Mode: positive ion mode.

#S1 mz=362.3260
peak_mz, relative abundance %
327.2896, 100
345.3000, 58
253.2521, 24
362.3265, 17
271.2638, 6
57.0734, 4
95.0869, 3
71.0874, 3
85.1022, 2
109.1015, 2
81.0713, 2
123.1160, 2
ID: Mass differences fit NH3 to 345.3000, H2O + NH3 to 327.2896. Peaks explained: 345.3000 C20H41O4+, 327.2896 C20H39O3+, 253.2521 C17H33O+. Likely the lipid MG 17:0 (C20H40O4, [M+NH4]+). Estimated probability 0.83. RT = 3.2 min

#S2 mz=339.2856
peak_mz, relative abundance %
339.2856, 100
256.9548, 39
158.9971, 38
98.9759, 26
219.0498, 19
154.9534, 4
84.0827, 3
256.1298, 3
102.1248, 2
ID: Tentative composition C19H40NaO3+. Another ion of the same compound would help confirm this. RT = 3.3 min

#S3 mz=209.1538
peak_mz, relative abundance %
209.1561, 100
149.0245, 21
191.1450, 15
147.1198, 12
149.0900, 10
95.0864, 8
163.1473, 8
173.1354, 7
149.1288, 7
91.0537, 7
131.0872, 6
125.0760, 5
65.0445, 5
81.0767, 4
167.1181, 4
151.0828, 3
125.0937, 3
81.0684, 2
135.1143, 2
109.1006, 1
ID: Fragments with one fitting formula: 109.1006 C8H13+, 95.0864 C7H11+, 91.0537 C7H7+. RT = 3.3 min

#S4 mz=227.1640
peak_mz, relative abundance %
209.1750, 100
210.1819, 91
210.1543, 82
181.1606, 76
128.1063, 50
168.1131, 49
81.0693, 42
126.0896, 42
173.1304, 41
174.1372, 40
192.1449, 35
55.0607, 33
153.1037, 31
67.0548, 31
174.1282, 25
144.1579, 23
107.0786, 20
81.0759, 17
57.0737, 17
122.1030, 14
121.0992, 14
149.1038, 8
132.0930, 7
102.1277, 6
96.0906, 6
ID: Peaks explained: 81.0693 C6H9+, 67.0548 C5H7+. Tentative composition C13H23O3+. RT = 3.3 min

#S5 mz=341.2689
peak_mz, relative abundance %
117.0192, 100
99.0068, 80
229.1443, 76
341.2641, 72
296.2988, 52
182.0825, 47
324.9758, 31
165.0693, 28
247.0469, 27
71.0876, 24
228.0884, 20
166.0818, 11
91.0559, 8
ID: Tentative composition C20H37O4+. Likely class: Fatty Acyls. Estimated probability 0.66. RT = 3.5 min.
Candidates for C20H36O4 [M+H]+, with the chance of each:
  Bis(2-ethylhexyl), CCCCC(CC)COC(=O)C=CC(=O)OCC(CC)CCCC: 46%
  none of these: 54%

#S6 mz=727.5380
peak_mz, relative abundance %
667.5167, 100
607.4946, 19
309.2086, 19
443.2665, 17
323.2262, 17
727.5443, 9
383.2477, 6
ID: Mass differences fit C2H4O2 to 667.5167. Tentative formulas, best first: C38H81O8P2+, score 0.17; C40H76N2O7P+, score 0.13. RT = 3.2 min

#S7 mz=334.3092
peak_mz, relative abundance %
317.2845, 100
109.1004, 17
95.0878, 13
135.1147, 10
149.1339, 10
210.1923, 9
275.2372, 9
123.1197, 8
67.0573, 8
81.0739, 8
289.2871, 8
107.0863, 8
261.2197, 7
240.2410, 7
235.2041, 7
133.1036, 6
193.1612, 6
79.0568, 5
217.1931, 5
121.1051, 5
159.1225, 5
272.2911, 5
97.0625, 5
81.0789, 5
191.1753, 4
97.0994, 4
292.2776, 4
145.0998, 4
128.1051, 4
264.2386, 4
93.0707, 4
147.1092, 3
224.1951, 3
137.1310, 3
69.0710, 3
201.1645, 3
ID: Mass differences fit NH3 to 317.2845. Tentative formulas, best first: C22H40NO+, score 0.87. The first would be C22H39NO as [M+H]+. Assuming C22H40NO+: peaks explained: 317.2845 C22H37O+, 289.2871 C21H37+, 275.2372 C19H31O+, 109.1004 C8H13+. RT = 3.2 min

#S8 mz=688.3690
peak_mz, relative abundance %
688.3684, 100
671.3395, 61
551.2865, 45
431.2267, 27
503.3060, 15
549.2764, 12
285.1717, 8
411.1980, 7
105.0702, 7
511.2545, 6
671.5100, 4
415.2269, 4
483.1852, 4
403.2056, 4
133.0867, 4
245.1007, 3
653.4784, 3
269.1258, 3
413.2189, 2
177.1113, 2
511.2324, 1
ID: Fragments with one fitting formula: 105.0702 C8H9+. RT = 3.6 min

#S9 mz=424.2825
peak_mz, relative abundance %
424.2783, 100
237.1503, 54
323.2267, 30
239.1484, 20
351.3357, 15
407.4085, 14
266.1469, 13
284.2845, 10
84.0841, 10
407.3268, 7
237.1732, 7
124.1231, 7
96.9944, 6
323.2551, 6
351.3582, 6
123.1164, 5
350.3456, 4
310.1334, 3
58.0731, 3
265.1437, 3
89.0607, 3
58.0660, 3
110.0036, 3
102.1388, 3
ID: Fragments with one fitting formula: 123.1164 C9H15+, 89.0607 C4H9O2+, 58.0660 C3H8N+. RT = 3.3 min

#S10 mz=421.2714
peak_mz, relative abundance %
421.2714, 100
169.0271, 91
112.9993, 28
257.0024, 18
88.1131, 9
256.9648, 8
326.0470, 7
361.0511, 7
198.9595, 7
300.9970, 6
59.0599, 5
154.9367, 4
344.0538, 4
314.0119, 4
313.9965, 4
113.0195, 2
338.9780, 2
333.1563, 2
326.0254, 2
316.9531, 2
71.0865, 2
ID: Fragments with one fitting formula: 88.1131 C5H14N+, 59.0599 C2H7N2+. RT = 3.2 min

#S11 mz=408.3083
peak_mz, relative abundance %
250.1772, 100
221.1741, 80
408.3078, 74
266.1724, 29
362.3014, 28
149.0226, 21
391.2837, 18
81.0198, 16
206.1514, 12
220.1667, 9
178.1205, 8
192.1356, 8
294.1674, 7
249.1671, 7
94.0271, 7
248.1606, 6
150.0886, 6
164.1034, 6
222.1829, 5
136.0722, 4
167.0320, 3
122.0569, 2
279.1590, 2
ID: Mass differences fit NH3 to 391.2837. Ion formula C24H42NO4+; adduct and structure open. A better scan would help confirm this. RT = 3.3 min

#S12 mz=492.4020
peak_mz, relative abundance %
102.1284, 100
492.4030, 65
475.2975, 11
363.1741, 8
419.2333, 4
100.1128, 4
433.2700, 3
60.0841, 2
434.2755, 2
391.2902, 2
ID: Tentative composition C30H54NO4+. A better scan would help confirm this. Estimated probability 0.79. RT = 3.4 min

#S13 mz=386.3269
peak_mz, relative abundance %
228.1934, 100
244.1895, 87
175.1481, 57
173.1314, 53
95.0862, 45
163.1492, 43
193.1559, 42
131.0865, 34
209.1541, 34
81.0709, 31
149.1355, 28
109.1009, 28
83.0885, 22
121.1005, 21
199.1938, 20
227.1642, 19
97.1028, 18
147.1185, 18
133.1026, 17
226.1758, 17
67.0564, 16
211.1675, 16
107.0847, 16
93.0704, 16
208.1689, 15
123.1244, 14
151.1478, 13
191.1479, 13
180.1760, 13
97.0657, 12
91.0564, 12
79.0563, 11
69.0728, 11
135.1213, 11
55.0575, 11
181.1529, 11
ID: Fragments with one fitting formula: 163.1492 C12H19+, 131.0865 C10H11+, 109.1009 C8H13+, 95.0862 C7H11+, 81.0709 C6H9+. RT = 3.3 min

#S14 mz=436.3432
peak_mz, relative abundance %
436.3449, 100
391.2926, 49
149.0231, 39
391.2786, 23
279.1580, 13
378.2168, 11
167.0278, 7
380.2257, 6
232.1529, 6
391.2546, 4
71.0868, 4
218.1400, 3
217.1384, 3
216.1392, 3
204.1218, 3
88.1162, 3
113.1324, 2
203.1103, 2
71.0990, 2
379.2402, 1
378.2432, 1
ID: Peaks explained: 279.1580 C16H23O4+, 232.1529 C11H22NO4+, 218.1400 C10H20NO4+, 149.0231 C8H5O3+. C26H46NO4+; most likely C26H42O4 as [M+NH4]+. No structure assigned. RT = 3.3 min

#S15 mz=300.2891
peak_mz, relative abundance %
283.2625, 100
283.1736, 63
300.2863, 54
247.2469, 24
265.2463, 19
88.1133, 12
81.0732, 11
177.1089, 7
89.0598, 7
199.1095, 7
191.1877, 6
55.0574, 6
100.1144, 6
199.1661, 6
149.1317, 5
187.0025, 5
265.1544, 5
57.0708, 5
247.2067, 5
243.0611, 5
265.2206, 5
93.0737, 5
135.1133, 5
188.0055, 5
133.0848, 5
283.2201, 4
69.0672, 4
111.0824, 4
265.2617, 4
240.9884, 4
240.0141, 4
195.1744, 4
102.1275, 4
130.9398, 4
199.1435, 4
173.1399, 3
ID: Mass differences fit NH3 to 283.2625. Fragments with one fitting formula: 89.0598 C4H9O2+, 57.0708 C4H9+. RT = 3.4 min

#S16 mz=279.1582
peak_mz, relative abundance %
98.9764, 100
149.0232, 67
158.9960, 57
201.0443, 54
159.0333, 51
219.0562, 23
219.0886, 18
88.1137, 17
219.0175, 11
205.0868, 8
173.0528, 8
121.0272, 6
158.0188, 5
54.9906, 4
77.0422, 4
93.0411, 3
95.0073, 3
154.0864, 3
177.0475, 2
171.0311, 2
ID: Tentative composition C16H23O4+. Possibly formed in the source. Some main peaks are unassigned, so the spectrum may be mixed. RT = 3.5 min

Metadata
Sample origin: Mus musculus
This injection: health: diabetic; material: sciatic nerve; genotype: db/db; enos background: +/+
Dataset: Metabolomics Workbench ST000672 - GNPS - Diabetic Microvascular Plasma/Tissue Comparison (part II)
